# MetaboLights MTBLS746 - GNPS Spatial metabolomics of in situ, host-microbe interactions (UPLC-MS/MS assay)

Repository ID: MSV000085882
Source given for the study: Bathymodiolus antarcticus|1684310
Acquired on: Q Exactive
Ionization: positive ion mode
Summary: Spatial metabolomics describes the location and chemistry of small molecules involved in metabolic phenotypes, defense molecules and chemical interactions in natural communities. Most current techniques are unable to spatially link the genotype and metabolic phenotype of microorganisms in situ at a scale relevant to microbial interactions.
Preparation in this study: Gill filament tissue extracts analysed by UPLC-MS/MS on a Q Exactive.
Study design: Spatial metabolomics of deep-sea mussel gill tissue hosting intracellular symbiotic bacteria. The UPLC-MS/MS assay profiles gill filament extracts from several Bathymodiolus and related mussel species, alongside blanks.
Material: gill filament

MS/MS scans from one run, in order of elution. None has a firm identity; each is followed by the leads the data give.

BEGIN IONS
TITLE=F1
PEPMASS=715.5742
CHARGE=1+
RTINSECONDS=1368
57.071 4 C4H9+
67.055 3
69.071 6 C5H9+
70.029 2
71.086 3
81.071 7 C6H9+
83.086 6 C6H11+
85.102 3
93.070 4 C7H9+
95.086 8 C7H11+
97.102 4 C7H13+
107.086 3
109.101 3
111.117 3
121.101 3
126.032 6 C2H9NO3P+
135.117 2
138.032 3
272.259 3
278.248 8 C18H32NO+
296.258 36 C18H34NO2+
306.315 3
313.273 4
314.277 4
318.315 99 C22H40N+
330.315 7
336.326 2
348.326 6
542.529 11
554.529 18
572.540 100
574.490 4
590.550 32 C38H72NO3+
END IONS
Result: Tentative composition C40H80N2O6P+.

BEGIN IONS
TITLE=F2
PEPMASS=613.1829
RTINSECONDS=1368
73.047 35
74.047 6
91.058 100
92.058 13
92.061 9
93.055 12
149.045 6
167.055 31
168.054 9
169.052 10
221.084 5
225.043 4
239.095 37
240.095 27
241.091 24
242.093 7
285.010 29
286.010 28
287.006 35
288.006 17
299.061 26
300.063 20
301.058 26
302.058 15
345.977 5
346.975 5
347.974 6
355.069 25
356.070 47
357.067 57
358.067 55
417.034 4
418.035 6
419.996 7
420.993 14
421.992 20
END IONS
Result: Small ions: 149.045 C5H9O5+, 93.055 C3H9O3+.

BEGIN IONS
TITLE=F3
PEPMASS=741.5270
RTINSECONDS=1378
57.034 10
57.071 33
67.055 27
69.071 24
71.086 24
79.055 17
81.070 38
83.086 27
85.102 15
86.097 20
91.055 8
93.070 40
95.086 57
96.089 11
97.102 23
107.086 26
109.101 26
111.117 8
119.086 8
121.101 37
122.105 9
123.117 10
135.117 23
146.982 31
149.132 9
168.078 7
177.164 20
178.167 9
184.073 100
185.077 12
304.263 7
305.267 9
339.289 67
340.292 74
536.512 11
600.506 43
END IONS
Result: Tentative composition C41H75NO8P+. The selected precursor is its M+1 isotope peak.

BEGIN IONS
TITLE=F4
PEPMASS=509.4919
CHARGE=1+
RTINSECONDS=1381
57.034 33 C3H5O+
57.071 98 C4H9+
69.071 5 C5H9+
71.086 100 C5H11+
81.070 3
83.086 5 C6H11+
85.102 72 C6H13+
95.086 5 C7H11+
97.102 4 C7H13+
99.117 7 C7H15+
109.101 3
111.117 2
113.133 3
123.117 2
END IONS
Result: Tentative composition C33H65O3+.

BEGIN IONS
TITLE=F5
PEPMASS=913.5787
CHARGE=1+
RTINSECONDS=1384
67.055 32 C5H7+
69.071 21 C5H9+
71.086 9 C5H11+
79.055 16 C6H7+
81.071 48 C6H9+
83.086 25 C6H11+
85.102 10 C6H13+
86.097 10
91.055 23 C7H7+
93.070 20 C7H9+
95.086 47 C7H11+
97.102 22 C7H13+
105.070 16 C8H9+
107.086 13 C8H11+
109.102 30 C8H13+
111.117 7 C8H15+
117.070 8 C9H9+
119.086 22 C9H11+
121.101 27 C9H13+
123.117 10 C9H15+
131.086 13 C10H11+
133.101 15 C10H13+
135.117 18 C10H15+
145.101 9 C11H13+
147.117 9 C11H15+
149.133 9 C11H17+
159.117 7 C12H15+
171.117 7 C13H15+
175.148 8 C13H19+
203.179 21 C15H23+
269.226 21 C20H29+
287.237 14 C20H31O+
293.284 11 C20H37O+
367.320 100 C23H43O3+
528.344 7
653.549 19 C36H78O7P+
END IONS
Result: A weak lead: PI 40:5, C49H85O13P, [M+H]+. Another ion of the same compound would help confirm this.

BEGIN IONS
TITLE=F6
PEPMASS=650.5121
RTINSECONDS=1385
57.034 45 C3H5O+
57.071 98 C4H9+
69.071 6 C5H9+
71.086 100 C5H11+
81.071 8 C6H9+
83.086 10 C6H11+
85.102 79 C6H13+
95.086 12 C7H11+
97.102 8 C7H13+
99.117 14 C7H15+
109.102 10 C8H13+
111.117 6 C8H15+
113.133 6 C8H17+
123.117 6 C9H15+
127.148 2
211.206 7 C14H27O+
254.248 13 C16H32NO+
509.492 17 C33H65O3+
END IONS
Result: Likely the lipid PE O-30:0 (C35H72NO7P, [M+H]+).

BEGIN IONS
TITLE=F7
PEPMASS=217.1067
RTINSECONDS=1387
55.055 3
57.071 34 C4H9+
71.086 47 C5H11+
81.070 2
83.050 6 C5H7O+
83.086 5 C6H11+
85.065 4
87.027 2
87.045 2
89.042 8
89.060 18 C4H9O2+
101.060 10 C5H9O2+
105.037 12
111.044 56 C6H7O2+
127.075 3
129.055 15 C6H9O3+
155.070 100 C8H11O3+
173.081 93 C8H13O4+
199.096 9 C10H15O4+
217.107 75 C10H17O5+ (precursor)
END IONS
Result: Tentatively Lactone G (AA-DEG), O=C1CCCCC(=O)OCCOCCO1 or a related isomer (C10H16O5, [M+H]+).
Possible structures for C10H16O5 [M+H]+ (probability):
  Lactone G (AA-DEG), O=C1CCCCC(=O)OCCOCCO1 0.30
  none of these 0.70

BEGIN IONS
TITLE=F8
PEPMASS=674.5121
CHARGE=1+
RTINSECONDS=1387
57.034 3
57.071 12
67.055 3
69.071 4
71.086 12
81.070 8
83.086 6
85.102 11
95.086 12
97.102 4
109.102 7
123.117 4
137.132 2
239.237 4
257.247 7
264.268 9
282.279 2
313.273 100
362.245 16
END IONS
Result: Ion formula C37H73NO7P+; adduct and structure open.

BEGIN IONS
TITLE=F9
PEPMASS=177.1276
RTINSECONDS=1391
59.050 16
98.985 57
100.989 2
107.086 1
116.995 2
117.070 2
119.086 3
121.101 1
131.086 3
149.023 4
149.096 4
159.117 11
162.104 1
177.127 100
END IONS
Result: Ion formula C12H17O+; adduct and structure open.

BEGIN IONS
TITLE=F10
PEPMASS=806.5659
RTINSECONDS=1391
57.071 4
71.074 3
71.086 3
81.070 3
83.086 3
86.097 40 C5H12N+
93.070 3
95.086 4 C7H11+
107.086 2
109.102 3
121.101 2
146.982 100 C2H5NaO4P+
184.073 45
313.273 2
491.254 5 C25H41NaO6P+
601.519 17
623.500 52
747.492 2
END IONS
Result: Likely formula C44H82NO8P ([M+Na]+, ion C44H82NNaO8P+). Likely class: Glycerophospholipids.

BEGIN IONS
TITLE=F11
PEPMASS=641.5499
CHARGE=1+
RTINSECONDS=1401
55.055 25 C4H7+
57.071 38 C4H9+
67.055 60 C5H7+
69.071 65 C5H9+
71.086 26 C5H11+
79.055 39 C6H7+
81.070 78 C6H9+
83.086 60 C6H11+
85.065 7 C5H9O+
85.102 12 C6H13+
91.055 11 C7H7+
93.070 72 C7H9+
95.086 100 C7H11+
97.065 14 C6H9O+
97.102 53 C7H13+
105.070 10 C8H9+
107.086 43 C8H11+
109.102 54 C8H13+
111.117 12 C8H15+
119.086 14 C9H11+
121.101 56 C9H13+
123.117 21 C9H15+
131.086 11 C10H11+
135.117 42 C10H15+
137.133 6 C10H17+
145.101 11 C11H13+
147.117 6 C11H15+
149.133 17 C11H17+
159.117 12 C12H15+
163.148 8 C12H19+
173.132 9 C13H17+
191.179 10 C14H23+
257.226 7
293.284 7 C20H37O+
353.304 9
367.320 46
END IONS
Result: Tentative composition C42H73O4+.

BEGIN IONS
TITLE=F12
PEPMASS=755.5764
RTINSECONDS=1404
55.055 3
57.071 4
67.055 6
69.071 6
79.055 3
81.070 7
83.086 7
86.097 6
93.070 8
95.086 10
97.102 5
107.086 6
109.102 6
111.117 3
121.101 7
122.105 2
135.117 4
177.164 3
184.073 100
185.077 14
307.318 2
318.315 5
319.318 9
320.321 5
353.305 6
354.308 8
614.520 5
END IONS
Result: Small ions: 121.101 C9H13+, 109.102 C8H13+, 107.086 C8H11+, 97.102 C7H13+, 95.086 C7H11+, 93.070 C7H9+, 86.097 C5H12N+, 83.086 C6H11+, 81.070 C6H9+, 69.071 C5H9+, 67.055 C5H7+.

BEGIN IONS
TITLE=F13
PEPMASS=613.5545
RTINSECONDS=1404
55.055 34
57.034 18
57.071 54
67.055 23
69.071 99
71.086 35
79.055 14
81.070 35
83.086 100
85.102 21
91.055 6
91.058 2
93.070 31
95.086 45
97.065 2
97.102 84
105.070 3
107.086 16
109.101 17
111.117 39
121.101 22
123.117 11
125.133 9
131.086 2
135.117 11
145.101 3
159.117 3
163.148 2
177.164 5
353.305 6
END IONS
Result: Formula candidates: C41H73O3+ 0.80. Top candidate: [M+H]+ of C41H72O3. Assuming C41H73O3+: peaks explained: 177.164 C13H21+, 135.117 C10H15+, 125.133 C9H17+, 123.117 C9H15+, 121.101 C9H13+, 111.117 C8H15+, 109.101 C8H13+, 107.086 C8H11+, 97.102 C7H13+, 95.086 C7H11+, 93.070 C7H9+, 91.055 C7H7+, 85.102 C6H13+, 83.086 C6H11+, 81.070 C6H9+, 79.055 C6H7+, 71.086 C5H11+, 69.071 C5H9+, 67.055 C5H7+, 57.071 C4H9+, 57.034 C3H5O+, 55.055 C4H7+.

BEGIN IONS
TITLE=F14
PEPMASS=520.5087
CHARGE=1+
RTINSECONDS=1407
252.269 12 C17H34N+
264.268 100 C18H34N+
282.279 16 C18H36NO+
END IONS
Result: Likely the lipid Cer 34:1;O2 (C34H67NO3, [M+H-H2O]+).

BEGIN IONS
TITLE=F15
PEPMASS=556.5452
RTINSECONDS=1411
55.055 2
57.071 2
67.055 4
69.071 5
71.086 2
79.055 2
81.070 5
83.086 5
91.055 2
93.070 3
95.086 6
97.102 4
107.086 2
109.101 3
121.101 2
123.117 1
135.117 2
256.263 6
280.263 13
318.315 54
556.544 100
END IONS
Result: Ion formula C38H70NO+; adduct and structure open.
